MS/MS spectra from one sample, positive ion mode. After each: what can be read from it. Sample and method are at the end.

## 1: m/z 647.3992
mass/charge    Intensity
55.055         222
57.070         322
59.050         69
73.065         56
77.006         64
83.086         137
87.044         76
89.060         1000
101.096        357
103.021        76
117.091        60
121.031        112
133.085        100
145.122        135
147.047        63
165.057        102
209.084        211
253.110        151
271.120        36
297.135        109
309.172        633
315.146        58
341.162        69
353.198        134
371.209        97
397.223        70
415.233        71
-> Low-mass fragments fit 145.122 C8H17O2+, 133.085 C6H13O3+, 117.091 C6H13O2+, 101.096 C6H13O+, 89.060 C4H9O2+, 87.044 C4H7O2+, 83.086 C6H11+, 73.065 C4H9O+, 59.050 C3H7O+. Formula: undetermined. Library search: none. RT 936 s.

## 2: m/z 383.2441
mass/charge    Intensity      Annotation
55.055         209            C4H7+
57.071         305            C4H9+
59.050         84             C3H7O+
73.066         64             C4H9O+
77.006         128            C2H5OS+
83.086         86             C6H11+
89.060         1000           C4H9O2+
93.001         82             C2H5O2S+
101.096        218            C6H13O+
103.022        99             C4H7OS+
119.016        53             C4H7O2S+
121.032        230            C4H9O2S+
133.086        89             C6H13O3+
137.027        108            C4H9O3S+
145.122        167            C8H17O2+
147.048        62             C6H11O2S+
165.058        208            C6H13O3S+
183.069        75             C6H15O4S+
209.084        299            C8H17O4S+
227.094        172            C8H19O5S+
253.110        163            C10H21O5S+
265.147        677            C12H25O4S+
271.121        382            C10H23O6S+
283.157        241            C12H27O5S+
309.173        229            C14H29O5S+ (C4H10O lost)
327.183        934            C14H31O6S+ (C4H8 lost)
383.246        673            C18H39O6S+ precursor
-> Tentative composition C18H39O6S+. Estimated probability 0.59. RT 937 s.

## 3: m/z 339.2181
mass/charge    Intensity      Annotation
55.055         114            C4H7+
57.071         493            C4H9+
59.050         87             C3H7O+
67.898         103
77.006         273            C2H5OS+
83.086         74             C6H11+
83.951         48
89.060         969            C4H9O2+
96.953         57
101.097        299            C6H13O+
103.021        105            C4H7OS+
121.032        288            C4H9O2S+
137.027        239            C4H9O3S+
145.122        249            C8H17O2+
163.115        47             C8H19OS+
165.058        298            C6H13O3S+
183.068        292            C6H15O4S+
209.084        333            C8H17O4S+
215.215        49
221.120        54             C10H21O3S+
222.183        51
227.095        761            C8H19O5S+
239.132        118            C10H23O4S+
265.146        708            C12H25O4S+ (C4H10O lost)
283.157        1000           C12H27O5S+ (C4H8 lost)
339.219        968            C16H35O5S+ precursor
-> Tentative composition C16H35O5S+. Estimated probability 0.66. RT 937 s.
Structure candidates for C16H34O5S [M+H]+, most likely first: CCCCOCCOCCS(=O)CCOCCOCCCC (in silico), p=0.16 | other, p=0.84

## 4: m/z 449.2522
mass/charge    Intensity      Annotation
183.100        30             C8H16NaO3+
211.129        27
255.157        598            C12H24NaO4+
304.131        314
305.139        744            C12H26NaO5S+
337.023        77
393.085        41
401.293        25
449.254        1000           C20H42NaO7S+ precursor
-> Ion C20H42NaO7S+, likely [M+Na]+ of C20H42O7S; structure open. Estimated probability 0.78. RT 937 s.
Structure candidates for C20H42O7S [M+Na]+, most likely first: CCCCOCCOCCOCCOCCS(=O)CCOCCOCCCC (in silico), p=0.15 | other, p=0.85

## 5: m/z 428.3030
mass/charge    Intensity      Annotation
55.055         106            C4H7+
57.071         182            C4H9+
77.006         71             C2H5OS+
83.086         48             C6H11+
89.060         701            C4H9O2+
90.064         106
101.096        148            C6H13O+
102.100        52
103.021        59             C4H7OS+
121.032        158            C4H9O2S+
133.086        49             C6H13O3+
137.027        52             C4H9O3S+
145.122        109            C8H17O2+
147.047        51             C6H11O2S+
165.058        105            C6H13O3S+
209.084        115            C8H17O4S+
210.088        49
227.095        61             C8H19O5S+
253.111        52
265.147        494
266.150        255
271.120        112            C10H23O6S+
283.157        135            C12H27O5S+
309.173        188
327.183        500            C14H31O6S+
328.188        117
372.214        169
383.246        1000           C18H39O6S+ (C2H7N lost)
-> Ion C20H46NO6S+, likely [M+NH4]+ of C20H42O6S; structure open. Estimated probability 0.81. RT 938 s.
Structure candidates for C20H42O6S [M+NH4]+, most likely first: CCCCCCOCCOCCS(=O)CCOCCOCCOCCCC (in silico), p=0.11 | other, p=0.89

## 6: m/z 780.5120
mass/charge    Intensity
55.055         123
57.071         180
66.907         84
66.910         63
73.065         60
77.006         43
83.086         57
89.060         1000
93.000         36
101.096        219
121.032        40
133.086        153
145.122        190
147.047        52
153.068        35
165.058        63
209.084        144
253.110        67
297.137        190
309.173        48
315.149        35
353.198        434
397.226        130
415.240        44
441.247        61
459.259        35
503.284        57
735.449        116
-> Low-mass fragments fit 145.122 C8H17O2+, 133.086 C6H13O3+, 101.096 C6H13O+, 89.060 C4H9O2+, 83.086 C6H11+. Formula: undetermined. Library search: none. RT 938 s.

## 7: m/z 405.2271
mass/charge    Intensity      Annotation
211.130        222            C10H20NaO3+
217.087        156            C8H18NaO3S+
260.105        204
261.113        749            C10H22NaO4S+
405.228        1000           C18H38NaO6S+ precursor
-> Tentative composition C18H38NaO6S+. Estimated probability 0.52. RT 938 s.
Structure candidates for C18H38O6S [M+Na]+, most likely first: CCCCOCCOCCOCCS(=O)CCOCCOCCCC (in silico), p=0.16 | other, p=0.84

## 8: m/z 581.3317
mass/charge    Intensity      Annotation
111.042        47             C4H8NaO2+
183.099        55             C8H16NaO3+
199.094        49             C8H16NaO4+
261.113        55             C10H22NaO4S+
271.152        54
299.183        60
343.209        1000           C16H32NaO6+
392.183        307
393.191        738            C16H34NaO7S+
581.333        800            C26H54NaO10S+ precursor
-> Tentative composition C26H54NaO10S+. This ion alone may not settle the call. Estimated probability 0.69. RT 938 s.

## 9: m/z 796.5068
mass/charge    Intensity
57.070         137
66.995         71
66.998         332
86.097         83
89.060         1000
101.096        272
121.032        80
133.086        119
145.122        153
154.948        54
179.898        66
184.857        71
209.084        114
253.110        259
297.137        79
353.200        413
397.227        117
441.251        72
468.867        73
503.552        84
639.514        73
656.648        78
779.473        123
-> Low-mass fragments fit 145.122 C8H17O2+, 133.086 C6H13O3+, 101.096 C6H13O+, 89.060 C4H9O2+. Formula: undetermined. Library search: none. RT 939 s.

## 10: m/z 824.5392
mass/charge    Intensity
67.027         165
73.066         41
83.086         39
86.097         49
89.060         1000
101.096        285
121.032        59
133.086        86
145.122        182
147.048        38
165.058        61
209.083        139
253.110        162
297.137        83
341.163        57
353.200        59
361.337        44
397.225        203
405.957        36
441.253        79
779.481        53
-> Low-mass fragments fit 145.122 C8H17O2+, 133.086 C6H13O3+, 101.096 C6H13O+, 89.060 C4H9O2+. Formula: undetermined. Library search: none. RT 939 s.

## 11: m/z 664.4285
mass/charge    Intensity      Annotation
55.055         181            C4H7+
57.070         221            C4H9+
73.065         54             C4H9O+
83.086         76             C6H11+
87.044         57             C4H7O2+
89.060         1000           C4H9O2+
101.096        323            C6H13O+
121.031        103            C4H9O2S+
133.085        125            C6H13O3+
145.122        199            C8H17O2+
147.047        67             C6H11O2S+
165.057        100            C6H13O3S+
209.083        206
253.110        183            C10H21O5S+
297.134        174
309.173        163            C14H29O5S+
315.146        57             C12H27O7S+
341.161        76
353.197        469            C16H33O6S+
371.208        66
385.187        70
397.224        206
415.233        67
441.249        131
459.261        88             C20H43O9S+
485.275        123
591.336        147
647.400        346
-> Tentative composition C30H66NO12S+. Estimated probability 0.52. RT 940 s.

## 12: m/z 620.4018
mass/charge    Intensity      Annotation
55.055         155            C4H7+
57.070         194            C4H9+
83.086         73             C6H11+
89.060         1000           C4H9O2+
93.001         55             C2H5O2S+
101.096        336            C6H13O+
121.032        90             C4H9O2S+
133.085        108            C6H13O3+
145.122        257            C8H17O2+
147.047        65             C6H11O2S+
165.057        100
189.148        55             C10H21O3+
209.084        216            C8H17O4S+
253.110        203            C10H21O5S+
297.135        143
309.172        271
341.161        101
353.198        489
371.208        58             C16H35O7S+
385.187        64
397.223        187
415.235        108            C18H39O8S+
441.250        174
459.259        103
485.276        80
503.288        110            C22H47O10S+
547.313        181            C24H51O11S+ (C4H11N lost)
603.374        451            C28H59O11S+ (NH3 lost)
-> Tentative composition C28H62NO11S+. This scan alone may not settle the call. Estimated probability 0.73. RT 941 s.

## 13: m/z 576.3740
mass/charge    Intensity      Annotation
55.055         160            C4H7+
57.070         193            C4H9+
83.086         83             C6H11+
89.060         1000           C4H9O2+
101.096        475            C6H13O+
121.030        134
133.085        86             C6H13O3+
145.121        262            C8H17O2+
209.084        203            C8H17O4S+
253.109        233
297.136        169            C12H25O6S+
309.171        448
315.145        89
327.179        72
336.240        40
341.161        45
353.197        399
359.171        66
371.210        150            C16H35O7S+
397.223        359
403.199        84             C16H35O9S+
415.233        81
441.250        170
447.223        52
459.258        196
503.285        352
559.349        769            C26H55O10S+ (NH3 lost)
571.482        43
-> Ion C26H58NO10S+, likely [M+NH4]+ of C26H54O10S; structure open. Estimated probability 0.81. RT 941 s.

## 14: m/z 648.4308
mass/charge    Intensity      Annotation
55.055         130            C4H7+
57.070         197            C4H9+
73.065         57             C4H9O+
77.006         54
83.086         79             C6H11+
87.044         52             C4H7O2+
89.060         1000           C4H9O2+
101.096        275            C6H13O+
121.031        88
133.085        114            C6H13O3+
145.122        217            C8H17O2+
147.047        67
165.057        109            C12H7N+•
209.083        180            C14H11NO+•
253.109        155            C16H15NO2+•
297.135        139            C18H19NO3+•
309.172        48
341.161        90
353.197        269            C22H27NO3+•
359.171        61
397.223        224
415.234        54             C21H35O8+
441.249        143
459.261        73
485.277        50
503.286        75             C25H43O10+
547.312        145            C27H47O11+
603.375        323            C31H55O11+ (C2H7N lost)
-> Tentative composition C33H62NO11+. This spectrum alone may not be enough to confirm it. Estimated probability 0.66. RT 941 s.

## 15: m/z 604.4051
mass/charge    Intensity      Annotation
55.055         141            C4H7+
57.070         193            C4H9+
73.065         48             C4H9O+
77.006         47             C2H5OS+
83.086         68             C6H11+
87.044         55             C4H7O2+
89.060         1000           C4H9O2+
90.063         92
101.096        234            C6H13O+
121.032        95             C4H9O2S+
133.086        81             C6H13O3+
145.122        147            C8H17O2+
147.047        53             C6H11O2S+
165.057        99             C6H13O3S+
209.084        154            C8H17O4S+
253.110        138            C10H21O5S+
297.136        102            C12H25O6S+
315.146        48             C12H27O7S+
341.163        77
353.198        222
354.201        63
359.173        58             C14H31O8S+
397.224        189
398.227        55
441.251        76
459.258        63
503.285        141
559.349        266            C26H55O10S+ (C2H7N lost)
-> Tentative composition C28H62NO10S+. This scan alone may not settle the call. Estimated probability 0.68. RT 943 s.

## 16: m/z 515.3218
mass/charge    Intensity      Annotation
55.055         142            C4H7+
57.070         243            C4H9+
77.006         65             C2H5OS+
83.086         89             C6H11+
87.044         59             C4H7O2+
89.060         1000           C4H9O2+
93.001         58             C2H5O2S+
101.096        274            C6H13O+
103.021        54             C4H7OS+
121.032        122            C4H9O2S+
133.085        97             C6H13O3+
145.122        163            C8H17O2+
147.047        79             C6H11O2S+
165.057        130            C6H13O3S+
209.083        233            C8H17O4S+
253.109        217            C10H21O5S+
271.120        78             C10H23O6S+
297.135        172            C12H25O6S+
309.172        205            C14H29O5S+
315.145        108
353.198        295            C16H33O6S+
359.172        118            C14H31O8S+
371.208        70             C16H35O7S+
397.224        82             C18H37O7S+
403.198        65             C16H35O9S+
415.234        111            C18H39O8S+
459.261        187            C20H43O9S+ (C4H8 lost)
515.323        179            C24H51O9S+ precursor
-> Tentative composition C24H51O9S+. Estimated probability 0.70. RT 943 s.

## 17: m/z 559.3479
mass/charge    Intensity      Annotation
55.055         144            C4H7+
57.070         225            C4H9+
73.065         62             C4H9O+
77.006         53             C2H5OS+
83.086         84             C6H11+
87.044         55             C4H7O2+
89.060         1000           C4H9O2+
101.096        265            C6H13O+
121.032        111            C4H9O2S+
133.085        104            C6H13O3+
145.122        144            C8H17O2+
147.047        63             C6H11O2S+
165.057        127            C6H13O3S+
209.083        180            C8H17O4S+
253.109        166            C10H21O5S+
271.120        48             C10H23O6S+
297.135        133            C12H25O6S+
309.172        51             C14H29O5S+
315.146        62             C12H27O7S+
341.162        74             C14H29O7S+
353.198        237            C16H33O6S+
359.172        60             C14H31O8S+
397.224        131            C18H37O7S+
403.198        51             C16H35O9S+
415.234        54             C18H39O8S+
459.260        57             C20H43O9S+
503.287        93             C22H47O10S+ (C4H8 lost)
559.350        86             C26H55O10S+ precursor
-> Tentative composition C26H55O10S+. Estimated probability 0.63. RT 943 s.

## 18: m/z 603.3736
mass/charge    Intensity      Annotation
55.055         149            C4H7+
57.070         247            C4H9+
73.065         62             C4H9O+
77.006         59
83.086         76             C6H11+
87.044         61             C4H7O2+
89.060         1000
93.000         54
101.096        242            C6H13O+
103.021        36
119.016        42
121.032        119
133.085        98
145.122        133            C8H17O2+
147.047        63
165.057        124            C12H7N+•
209.083        189            C14H11NO+•
253.109        165            C16H15NO2+•
271.119        39
297.135        114            C18H19NO3+•
315.146        54             C16H19N4O3+
341.161        73
353.198        149            C20H25N4O2+
359.172        47             C18H23N4O4+
397.224        162            C22H29N4O3+
441.250        69
547.312        57             C28H43N4O7+ (C4H8 lost)
603.377        57             C32H51N4O7+ precursor
-> Tentative composition C32H51N4O7+. This spectrum alone may not be enough to confirm it. Estimated probability 0.52. RT 943 s.

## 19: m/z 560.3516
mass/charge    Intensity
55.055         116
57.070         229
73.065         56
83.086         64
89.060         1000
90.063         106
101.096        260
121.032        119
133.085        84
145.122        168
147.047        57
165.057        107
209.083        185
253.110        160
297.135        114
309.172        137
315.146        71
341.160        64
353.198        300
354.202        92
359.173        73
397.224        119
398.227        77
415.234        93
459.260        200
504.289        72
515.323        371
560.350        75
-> Low-mass fragments fit 145.122 C8H17O2+, 133.085 C6H13O3+, 101.096 C6H13O+, 89.060 C4H9O2+, 83.086 C6H11+, 73.065 C4H9O+. Formula: undetermined. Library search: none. RT 943 s.

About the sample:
Organism: Loktanella acticola
Instrument: Q Exactive Plus
Preparation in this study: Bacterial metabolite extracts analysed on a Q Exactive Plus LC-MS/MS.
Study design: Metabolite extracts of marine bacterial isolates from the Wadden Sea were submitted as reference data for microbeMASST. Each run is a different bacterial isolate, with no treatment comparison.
Setting: Wadden Sea isolate
Material: bacterial metabolite extract
Dataset: microbeMASST submission MPI Bremen
Keywords: Bacteria, Metabolite extract
MassIVE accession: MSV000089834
